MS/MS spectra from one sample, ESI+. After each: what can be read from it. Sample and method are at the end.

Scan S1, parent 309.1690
81.070:0.324 = C6H9+
95.049:0.210 = C6H7O+
99.044:0.293 = C5H7O2+
99.080:0.355 = C6H11O+
107.086:0.288 = C8H11+
109.065:0.348 = C7H9O+
121.101:0.306
123.081:0.220 = C8H11O+
125.096:0.263 = C8H13O+
139.075:0.323 = C8H11O2+
205.122:0.230 = C13H17O2+
273.181:0.230
291.195:0.405
309.171:1.000 = C17H25O5+ precursor
Result: Composition C17H25O5+; not identified further. This ion alone may not settle the call. (p = 0.93). Retention time: 3.6 min.

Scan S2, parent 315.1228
105.070:0.049 = C8H9+
107.049:0.218 = C7H7O+
121.065:0.040
123.044:0.151 = C7H7O2+
133.065:1.000 = C9H9O+
145.065:0.046 = C10H9O+
149.060:0.222 = C9H9O2+
165.055:0.097 = C9H9O3+
279.102:0.157 = C18H15O3+ (loss of 2 H2O)
297.112:0.224 = C18H17O4+ (loss of H2O)
315.123:0.074 = C18H19O5+ precursor
Result: Tentatively 6-Hydroxyenterolactone, O=C1OCC(Cc2cccc(O)c2)C1Cc1cc(O)ccc1O or a related isomer (C18H18O5, [M+H]+). Likely class: Furanoid lignans. (p = 0.52). Retention time: 3.6 min.
Structure candidates for C18H18O5 [M+H]+, most likely first: 5-Hydroxyenterolactone, O=C1OCC(Cc2cccc(O)c2)C1Cc1cc(O)cc(O)c1: 0.26; 4'-Hydroxyenterolactone, O=C1OCC(Cc2ccc(O)c(O)c2)C1Cc1cccc(O)c1: 0.10; 4-Hydroxyenterolactone, O=C1OCC(Cc2cccc(O)c2)C1Cc1ccc(O)c(O)c1: 0.08; 6'-Hydroxyenterolactone, O=C1OCC(Cc2cc(O)ccc2O)C1Cc1cccc(O)c1: 0.04; 6-Hydroxyenterolactone, O=C1OCC(Cc2cccc(O)c2)C1Cc1cc(O)ccc1O: 0.04; something else: 0.48

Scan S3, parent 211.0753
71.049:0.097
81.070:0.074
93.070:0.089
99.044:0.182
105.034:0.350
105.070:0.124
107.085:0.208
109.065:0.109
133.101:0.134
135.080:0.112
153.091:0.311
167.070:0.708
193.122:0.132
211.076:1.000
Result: Ion C14H11O2+, likely [M+H]+ of C14H10O2; structure open. Retention time: 3.6 min.

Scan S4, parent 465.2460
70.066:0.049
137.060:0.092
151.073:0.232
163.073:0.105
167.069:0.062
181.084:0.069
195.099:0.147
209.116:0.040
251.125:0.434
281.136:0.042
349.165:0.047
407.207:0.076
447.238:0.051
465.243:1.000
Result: By mass alone: 137.060 C8H9O2+, 70.066 C4H8N+. No confident formula. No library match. Retention time: 3.7 min.

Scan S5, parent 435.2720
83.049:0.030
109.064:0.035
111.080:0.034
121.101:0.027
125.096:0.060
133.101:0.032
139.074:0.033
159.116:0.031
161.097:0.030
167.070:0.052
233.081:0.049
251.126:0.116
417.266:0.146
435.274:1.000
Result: By mass alone: 159.116 C12H15+, 133.101 C10H13+, 125.096 C8H13O+, 111.080 C7H11O+, 109.064 C7H9O+, 83.049 C5H7O+. No confident formula. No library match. Retention time: 3.7 min.

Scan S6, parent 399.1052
70.065:0.050
89.060:0.048 = C4H9O2+
95.085:0.059 = C7H11+
109.065:0.069 = C7H9O+
121.065:0.046 = C8H9O+
123.080:0.052 = C8H11O+
176.045:0.116 = C8H9NaO3+•
187.036:0.170 = C9H8NaO3+
201.052:0.377 = C10H10NaO3+
204.039:0.773 = C9H9NaO4+•
218.055:0.271 = C10H11NaO4+•
219.063:0.175 = C10H12NaO4+
371.110:0.059 = C18H20NaO7+ (loss of CO)
399.103:1.000 = C19H20NaO8+ precursor
Result: Ion C19H20NaO8+, likely [M+Na]+ of C19H20O8; structure open. (p = 0.83). Retention time: 3.7 min.
Structure candidates for C19H20O8 [M+Na]+, most likely first: COc1cc(C(=O)C(CO)Oc2c(OC)cc(C=O)cc2OC)ccc1O (in silico): 0.09; COc1cc(C(=O)COc2c(OC)cc(C=O)cc2OC)cc(OC)c1O (in silico): 0.08; COC1=CC(=O)C(CCCCCC2=C(O)C(=O)C(OC)=CC2=O)=C(O)C1=O: 0.03; something else: 0.80

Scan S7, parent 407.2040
89.060:0.050 = C4H9O2+
95.086:0.036 = C7H11+
99.044:0.042 = C5H7O2+
109.065:0.055 = C7H9O+
125.096:0.048 = C8H13O+
153.054:0.034 = C8H9O3+
165.055:0.049 = C9H9O3+
181.050:0.170 = C9H9O4+
208.073:0.151 = C11H12O4+•
225.076:0.040 = C11H13O5+
226.082:0.090
251.126:0.059
389.193:0.112 = C20H30NaO6+ (loss of H2O)
407.203:1.000 = C20H32NaO7+ precursor
Result: Ion C20H32NaO7+, likely [M+Na]+ of C20H32O7; structure open. This scan alone may not settle the call. (p = 0.87). Retention time: 3.7 min.
Structure candidates for C20H32O7 [M+Na]+, most likely first: CCC1CC(C)C(=O)C=CC=CC(O)C(C)OC(=O)CC(O)C(OC)C1O: 0.22; Cinnzeylanol, CC1CCC2(O)C3(C)CC4(O)OC2(C1O)C1(O)C3(O)CC(O)(C(C)C)C41C: 0.06; CC1CCC2(O)C1C1OC3(O)CC2(C)C2C(O)C(O)(C(C)(C)O)C3(C)C12O: 0.04; something else: 0.68

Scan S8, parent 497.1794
137.060:1.000 = C8H9O2+
149.060:0.151 = C9H9O2+
151.038:0.085 = C8H7O3+
153.055:0.055 = C8H9O3+
161.059:0.102 = C10H9O2+
167.070:0.081 = C9H11O3+
177.055:0.437 = C10H9O3+
271.097:0.062 = C16H15O4+
277.086:0.062 = C18H13O3+
283.097:0.074 = C17H15O4+
302.075:0.093
311.091:0.314 = C18H15O5+
315.086:0.106 = C17H15O6+
433.164:0.308 = C26H25O6+ (loss of CH2O2 + H2O)
Result: Ion C27H29O9+, likely [M+H]+ of C27H28O9; structure open. (p = 0.88). Retention time: 3.7 min.

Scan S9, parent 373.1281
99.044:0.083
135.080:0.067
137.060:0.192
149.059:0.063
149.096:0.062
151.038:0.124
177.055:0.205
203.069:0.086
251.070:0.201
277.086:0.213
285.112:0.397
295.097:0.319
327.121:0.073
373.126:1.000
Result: By mass alone: 149.096 C10H13O+, 137.060 C8H9O2+, 99.044 C5H7O2+. No confident formula. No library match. Retention time: 3.8 min.

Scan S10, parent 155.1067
67.055:0.573 = C5H7+ (loss of C4H8O2)
71.049:0.346 = C4H7O+ (loss of C5H8O)
71.086:0.212 = C5H11+ (loss of C4H4O2)
72.937:0.557
90.948:0.304
95.049:0.582 = C6H7O+ (loss of C3H8O)
95.086:0.750 = C7H11+ (loss of C2H4O2)
97.065:0.220 = C6H9O+ (loss of C3H6O)
109.101:0.677 = C8H13+ (loss of CH2O2)
113.964:1.000
131.974:0.528
137.096:0.242 = C9H13O+ (loss of H2O)
140.047:0.336
155.107:0.350 = C9H15O2+ precursor
Result: Ion C9H15O2+, likely [M+H]+ of C9H14O2; structure open. (p = 0.77). Retention time: 3.8 min.
Structure candidates for C9H14O2 [M+H]+, most likely first: 5-pent-1-enyloxolan-2-one, CCCC=CC1CCC(=O)O1: 0.20; something else: 0.80

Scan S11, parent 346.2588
60.045:1.000 = C2H6NO+
99.080:0.039
142.123:0.092 = C8H16NO+
155.107:0.039
160.133:0.101 = C8H18NO2+
173.117:0.087 = C9H17O3+
196.133:0.061
211.133:0.105
214.144:0.038
232.154:0.046 = C11H22NO4+
346.259:0.155 = C18H36NO5+ precursor
Result: Ion formula probably C18H36NO5+. This scan alone may not settle the call. (p = 0.82). Retention time: 3.8 min.

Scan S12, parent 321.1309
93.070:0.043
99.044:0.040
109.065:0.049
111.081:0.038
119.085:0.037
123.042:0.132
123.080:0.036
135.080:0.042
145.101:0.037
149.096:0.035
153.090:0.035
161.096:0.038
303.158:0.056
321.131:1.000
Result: By mass alone: 149.096 C10H13O+, 145.101 C11H13+, 135.080 C9H11O+, 123.080 C8H11O+, 119.085 C9H11+, 111.081 C7H11O+, 109.065 C7H9O+, 99.044 C5H7O2+, 93.070 C7H9+. No confident formula. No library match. Retention time: 3.8 min.

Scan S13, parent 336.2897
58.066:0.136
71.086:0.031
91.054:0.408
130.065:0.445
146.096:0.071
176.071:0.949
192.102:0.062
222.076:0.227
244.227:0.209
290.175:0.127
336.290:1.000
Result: Ion C21H38NO2+, likely [M]+ of C21H38NO2; structure open. Retention time: 3.8 min.

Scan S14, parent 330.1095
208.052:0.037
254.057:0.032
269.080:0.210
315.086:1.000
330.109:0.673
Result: Reads as metal adduct ion. (p = 0.59). Retention time: 3.9 min.

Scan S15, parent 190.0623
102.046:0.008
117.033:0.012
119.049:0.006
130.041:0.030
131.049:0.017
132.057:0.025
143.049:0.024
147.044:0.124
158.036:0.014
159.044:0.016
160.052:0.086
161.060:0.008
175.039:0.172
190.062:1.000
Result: Probably not a sample metabolite as such: calcium adduct ion, CaC5H14N2O3+. (p = 0.70). Retention time: 3.9 min.

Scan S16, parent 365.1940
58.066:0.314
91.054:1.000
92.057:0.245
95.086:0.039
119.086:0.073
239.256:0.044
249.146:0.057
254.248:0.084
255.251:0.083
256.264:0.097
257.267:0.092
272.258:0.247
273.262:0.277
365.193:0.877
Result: Ion formula probably C18H30NaO6+. This scan alone may not settle the call. Retention time: 3.9 min.

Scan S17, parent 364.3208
58.066:0.124 = C3H8N+
91.054:0.388 = C7H7+
119.085:0.038 = C9H11+
238.253:0.026 = C16H32N+
254.248:0.064 = C16H32NO+
256.263:0.056 = C16H34NO+
272.258:0.156 = C16H34NO2+ (loss of C7H8)
346.237:0.013
364.321:1.000 = C23H42NO2+ precursor
Result: Tentatively benzoxonium chloride, CCCCCCCCCCCC[N+](CCO)(CCO)Cc1ccccc1 or a related isomer (C23H42NO2, [M]+). Likely class: Benzene and substituted derivatives. (p = 0.59). Retention time: 3.9 min.
Structure candidates for C23H42NO2 [M]+, most likely first: benzoxonium chloride, CCCCCCCCCCCC[N+](CCO)(CCO)Cc1ccccc1: 0.59; C[N+](C)(CCCCCCCCCCCCC(O)CO)Cc1ccccc1 (in silico): 0.06; something else: 0.35

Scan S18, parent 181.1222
65.039:0.530 = C5H5+
67.055:0.324 = C5H7+
85.028:0.610 = C4H5O2+ (loss of C7H12)
93.070:0.447 = C7H9+ (loss of C4H8O2)
95.086:0.354 = C7H11+ (loss of C4H6O2)
97.065:0.314 = C6H9O+ (loss of C5H8O)
107.085:0.349 = C8H11+ (loss of C3H6O2)
110.036:0.301 = C6H6O2+•
121.101:0.524
125.060:0.349 = C7H9O2+ (loss of C4H8)
135.117:0.470 = C10H15+ (loss of CH2O2)
163.112:0.739 = C11H15O+ (loss of H2O)
171.065:1.000
181.122:0.527 = C11H17O2+ precursor
Result: Composition C11H17O2+; not identified further. (p = 1.00). Retention time: 3.9 min.

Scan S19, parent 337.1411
95.085:0.230 = C7H11+
107.049:0.839 = C7H7O+
109.065:0.177 = C7H9O+
121.101:0.189
125.059:0.203 = C7H9O2+
125.096:0.255 = C8H13O+
133.101:0.192 = C10H13+
158.996:0.279
173.056:0.192 = C9H10NaO2+
176.070:0.196
177.006:0.229
177.073:0.270
251.093:0.340
337.142:1.000 = C19H22NaO4+ precursor
Result: [M+Na]+ of C19H22O4; probably Platyphyllonol, O=C(CCc1ccc(O)cc1)CC(O)CCc1ccc(O)cc1 or a near isomer. (p = 0.75). Retention time: 4.0 min.
Structure candidates for C19H22O4 [M+Na]+, most likely first: Platyphyllonol, O=C(CCc1ccc(O)cc1)CC(O)CCc1ccc(O)cc1: 0.46; something else: 0.54

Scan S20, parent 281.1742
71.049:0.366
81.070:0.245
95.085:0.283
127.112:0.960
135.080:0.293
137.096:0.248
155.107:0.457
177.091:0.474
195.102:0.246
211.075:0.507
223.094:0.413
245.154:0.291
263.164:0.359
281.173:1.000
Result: Losses from the precursor: H2O to 263.164. By mass alone: 155.107 C9H15O2+, 137.096 C9H13O+, 135.080 C9H11O+, 127.112 C8H15O+, 95.085 C7H11+, 81.070 C6H9+, 71.049 C4H7O+. No confident formula. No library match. Retention time: 4.0 min.

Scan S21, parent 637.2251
92.972:0.055
425.120:0.173 = C21H22NaO8+
440.144:0.779 = C22H25NaO8+•
637.226:1.000 = C32H38NaO12+ precursor
Result: Tentatively COc1ccc(C(O)C(CO)Oc2c(OC)cc(C3OCC4C(c5cc(OC)c(O)c(OC)c5)OCC34)cc2OC)cc1O or a related isomer (C32H38O12, [M+Na]+). Likely class: Furanoid lignans. (p = 0.51). Retention time: 4.1 min.
Structure candidates for C32H38O12 [M+Na]+, most likely first: COc1cc(C2OCC3C(c4cc(OC)c(OC(CO)C(O)c5cccc(O)c5OC)c(OC)c4)OCC23)cc(OC)c1O: 0.30; buddlenol C, COc1cc(C(O)C(CO)Oc2c(OC)cc(C3OCC4C(c5cc(OC)c(O)c(OC)c5)OCC34)cc2OC)ccc1O: 0.14; COc1ccc(C(O)C(CO)Oc2c(OC)cc(C3OCC4C(c5cc(OC)c(O)c(OC)c5)OCC34)cc2OC)cc1O: 0.14; COc1cc(C(O)C(CO)Oc2c(OC)cc(C3OC(c4cc(OC)c(O)c(OC)c4)C4COCC34)cc2OC)ccc1O: 0.07; something else: 0.35

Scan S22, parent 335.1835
95.086:0.056 = C7H11+
99.044:0.045 = C5H7O2+
107.085:0.060 = C8H11+
109.065:0.045 = C7H9O+
123.080:0.071 = C8H11O+
125.096:0.106 = C8H13O+
135.081:0.046 = C9H11O+
145.086:0.047 = C7H13O3+
151.075:0.068 = C9H11O2+
277.143:0.094
299.164:0.043
317.174:0.051
317.211:0.052
335.183:1.000 = C17H28NaO5+ precursor
Result: Ion formula probably C17H28NaO5+. This ion alone may not settle the call. (p = 0.80). Retention time: 4.1 min.

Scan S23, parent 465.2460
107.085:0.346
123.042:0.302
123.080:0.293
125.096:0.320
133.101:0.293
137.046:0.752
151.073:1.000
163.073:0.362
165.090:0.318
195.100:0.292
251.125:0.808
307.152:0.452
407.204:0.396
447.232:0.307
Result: By mass alone: 137.046 C5H5N4O+, 133.101 C10H13+, 125.096 C8H13O+, 107.085 C8H11+. Ranked ion formulas (unconfirmed): C21H33N6O6+ (87% of fragment height). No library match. Retention time: 4.1 min.

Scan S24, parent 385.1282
79.054:0.327 = C6H7+
81.070:0.382 = C6H9+
83.086:0.182 = C6H11+
95.085:0.422 = C7H11+
97.101:0.315 = C7H13+
105.070:0.170 = C8H9+
123.080:1.000 = C8H11O+
125.096:0.311 = C8H13O+
141.091:0.218 = C8H13O2+
151.075:0.248 = C9H11O2+
153.054:0.287 = C8H9O3+
187.096:0.189 = C9H15O4+
323.091:0.259 = C19H15O5+ (loss of C2H6O2)
355.118:0.179 = C20H19O6+ (loss of CH2O)
Result: Composition C21H21O7+; not identified further. This scan alone may not settle the call. (p = 0.95). Retention time: 4.1 min.

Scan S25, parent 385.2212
55.055:0.126 = C4H7+
79.054:0.277 = C6H7+
81.070:0.324 = C6H9+
83.086:0.113 = C6H11+
95.085:0.356 = C7H11+
97.101:0.225 = C7H13+
105.070:0.126 = C8H9+
123.080:1.000 = C8H11O+
125.096:0.175 = C8H13O+
141.091:0.211 = C8H13O2+
151.076:0.180 = C9H11O2+
153.055:0.108 = C8H9O3+
187.096:0.229 = C9H15O4+
385.221:0.236 = C20H33O7+ precursor
Result: Ion formula probably C20H33O7+. This ion alone may not settle the call. (p = 0.60). Retention time: 4.2 min.

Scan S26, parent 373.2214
55.055:0.380 = C4H7+
69.070:0.188 = C5H9+
79.054:0.127 = C6H7+
83.086:1.000 = C6H11+
93.070:0.131 = C7H9+
97.101:0.507 = C7H13+
107.085:0.179 = C8H11+
111.080:0.421 = C7H11O+
125.096:0.569 = C8H13O+
129.091:0.200 = C7H13O2+
175.096:0.302 = C8H15O4+
189.112:0.257 = C9H17O4+
245.138:0.234 = C12H21O5+
373.226:0.260 = C19H33O7+ precursor
Result: Ion formula probably C19H33O7+. (p = 0.88). Retention time: 4.2 min.

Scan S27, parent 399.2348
81.070:0.024
89.060:0.107 = C4H9O2+
95.085:0.025 = C7H11+
97.101:0.022
99.044:0.055 = C5H7O2+
105.033:0.103 = C7H5O+
109.101:0.022
112.076:0.022
145.050:0.023
149.060:0.608 = C9H9O2+
193.086:0.039 = C11H13O3+
233.100:0.019
399.235:1.000 = C19H36NaO7+ precursor
Result: Ion C19H36NaO7+, likely [M+Na]+ of C19H36O7; structure open. This scan alone may not settle the call. (p = 0.73). Retention time: 4.2 min.

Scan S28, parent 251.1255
81.070:0.202 = C6H9+
93.070:0.225 = C7H9+
95.085:0.245 = C7H11+
105.070:0.152 = C8H9+
107.085:0.277 = C8H11+
109.101:0.214 = C8H13+
121.101:0.196
133.101:0.152 = C10H13+
145.101:0.150 = C11H13+
147.117:0.216 = C11H15+
149.133:0.218 = C11H17+
165.128:0.193 = C11H17O+ (loss of CH3NaO3)
233.154:0.165
251.125:1.000 = C12H20NaO4+ precursor
Result: Ion C12H20NaO4+, likely [M+Na]+ of C12H20O4; structure open. (p = 0.86). Retention time: 4.2 min.

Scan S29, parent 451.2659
93.070:0.027 = C7H9+
99.044:0.027 = C5H7O2+
107.086:0.040 = C8H11+
125.096:0.046 = C8H13O+
137.060:0.031 = C8H9O2+
165.090:0.030
251.125:0.157 = C12H20NaO4+
291.157:0.063 = C15H24NaO4+
309.167:0.221 = C15H26NaO5+
335.183:0.322 = C17H28NaO5+
377.193:0.048 = C19H30NaO6+ (loss of C4H10O)
393.225:0.090 = C20H34NaO6+ (loss of C3H6O)
433.256:0.081 = C23H38NaO6+ (loss of H2O)
451.267:1.000 = C23H40NaO7+ precursor
Result: Ion C23H40NaO7+, likely [M+Na]+ of C23H40O7; structure open. This scan alone may not settle the call. (p = 0.81). Retention time: 4.3 min.

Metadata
Source given for the study: environmental samples
Instrument: Q Exactive
Study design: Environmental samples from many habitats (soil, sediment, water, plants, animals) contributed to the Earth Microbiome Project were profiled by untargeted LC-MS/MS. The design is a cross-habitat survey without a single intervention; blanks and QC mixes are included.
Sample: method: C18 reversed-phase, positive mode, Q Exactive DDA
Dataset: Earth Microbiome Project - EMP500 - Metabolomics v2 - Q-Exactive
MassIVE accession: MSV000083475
